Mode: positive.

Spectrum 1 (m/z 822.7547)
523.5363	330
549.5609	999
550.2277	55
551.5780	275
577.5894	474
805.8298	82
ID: Likely formula C51H96O6 ([M+NH4]+, ion C51H100NO6+). Class: Glycerolipids. A better scan would help confirm this. It comes off at 70.2 min.
Assigned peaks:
549.5609: C37H73O2+
551.5780: C37H75O2+
577.5894: C39H77O2+

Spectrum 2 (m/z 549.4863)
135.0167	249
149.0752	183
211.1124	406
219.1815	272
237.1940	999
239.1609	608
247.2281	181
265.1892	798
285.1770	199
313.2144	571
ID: Composition C35H65O4+; not identified further. A better scan would help confirm this. It comes off at 70.3 min.

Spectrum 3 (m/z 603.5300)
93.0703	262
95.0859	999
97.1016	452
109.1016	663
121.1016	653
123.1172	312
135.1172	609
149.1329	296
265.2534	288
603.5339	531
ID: Small ions: 149.1329 C11H17+, 135.1172 C10H15+, 123.1172 C9H15+, 121.1016 C9H13+, 109.1016 C8H13+, 97.1016 C7H13+, 95.0859 C7H11+, 93.0703 C7H9+. It comes off at 70.4 min.

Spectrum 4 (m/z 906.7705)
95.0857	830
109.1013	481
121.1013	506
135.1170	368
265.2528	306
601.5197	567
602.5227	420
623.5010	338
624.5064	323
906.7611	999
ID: Small ions: 135.1170 C10H15+, 121.1013 C9H13+, 109.1013 C8H13+, 95.0857 C7H11+. It comes off at 70.4 min.

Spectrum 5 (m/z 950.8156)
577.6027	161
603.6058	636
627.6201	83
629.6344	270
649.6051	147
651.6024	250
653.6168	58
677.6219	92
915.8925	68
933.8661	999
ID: Tentative composition C61H108NO6+. It comes off at 70.5 min.

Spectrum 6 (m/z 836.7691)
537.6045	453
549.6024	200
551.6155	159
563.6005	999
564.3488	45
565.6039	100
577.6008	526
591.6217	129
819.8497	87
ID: Composition C52H102NO6+; not identified further. A better scan would help confirm this. It comes off at 70.5 min.

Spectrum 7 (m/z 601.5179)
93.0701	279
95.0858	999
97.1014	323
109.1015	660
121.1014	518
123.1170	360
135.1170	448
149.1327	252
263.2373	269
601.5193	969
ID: Likely formula C39H70O5 ([M+H-H2O]+, ion C39H69O4+). It comes off at 70.6 min.
Assigned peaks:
93.0701: C7H9+
95.0858: C7H11+
97.1014: C7H13+
109.1015: C8H13+
121.1014: C9H13+
123.1170: C9H15+
135.1170: C10H15+
149.1327: C11H17+
263.2373: C18H31O+
601.5193: C39H69O4+ precursor

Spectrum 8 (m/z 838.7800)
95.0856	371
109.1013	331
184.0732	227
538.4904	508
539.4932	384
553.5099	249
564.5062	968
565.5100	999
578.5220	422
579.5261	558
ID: Small ions: 109.1013 C8H13+, 95.0856 C7H11+. It comes off at 70.7 min.

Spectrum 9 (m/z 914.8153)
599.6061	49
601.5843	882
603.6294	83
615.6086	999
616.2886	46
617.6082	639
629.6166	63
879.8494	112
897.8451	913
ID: Tentative composition C58H108NO6+. It comes off at 70.7 min.

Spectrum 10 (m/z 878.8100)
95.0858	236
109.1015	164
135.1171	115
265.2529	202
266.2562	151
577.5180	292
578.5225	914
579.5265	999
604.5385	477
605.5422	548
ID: Tentative composition C55H106NO6+. What was isolated is the M+2 isotope of that ion. It comes off at 70.8 min.

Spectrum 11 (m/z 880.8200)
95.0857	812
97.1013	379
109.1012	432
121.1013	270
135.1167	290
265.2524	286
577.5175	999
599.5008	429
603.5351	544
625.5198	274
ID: Small ions: 135.1167 C10H15+, 121.1013 C9H13+, 109.1012 C8H13+, 97.1013 C7H13+, 95.0857 C7H11+. It comes off at 70.9 min.

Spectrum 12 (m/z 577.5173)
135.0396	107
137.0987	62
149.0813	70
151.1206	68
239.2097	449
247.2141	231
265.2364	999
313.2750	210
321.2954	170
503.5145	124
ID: Composition C37H69O4+; not identified further. A better scan would help confirm this. It comes off at 71.1 min.

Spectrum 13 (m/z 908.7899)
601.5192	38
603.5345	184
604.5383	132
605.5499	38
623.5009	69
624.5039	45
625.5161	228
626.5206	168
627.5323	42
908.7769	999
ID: Not annotated. It comes off at 71.2 min.

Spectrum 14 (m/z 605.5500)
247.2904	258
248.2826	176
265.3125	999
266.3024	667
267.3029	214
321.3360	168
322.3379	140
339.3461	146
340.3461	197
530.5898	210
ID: Composition C39H73O4+; not identified further. A better scan would help confirm this. It comes off at 71.2 min.

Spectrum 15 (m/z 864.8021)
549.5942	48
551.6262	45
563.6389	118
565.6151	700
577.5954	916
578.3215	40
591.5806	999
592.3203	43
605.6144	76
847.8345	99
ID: Composition C54H106NO6+; not identified further. A better scan would help confirm this. It comes off at 71.2 min.
Assigned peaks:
577.5954: C39H77O2+

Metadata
Organism or sample type: Mus musculus
MS platform: LTQ Orbitrap Velos
Study design: Mouse lungs were collected after infection with wild-type H7N9 influenza virus, mutant H7N9 viruses or mock inoculum. Lipidomics was measured at 1, 2, 4 and 7 days post infection to follow the host lipid response over time.
Time: 4 days
Method: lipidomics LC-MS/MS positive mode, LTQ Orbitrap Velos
Material: lung
Project: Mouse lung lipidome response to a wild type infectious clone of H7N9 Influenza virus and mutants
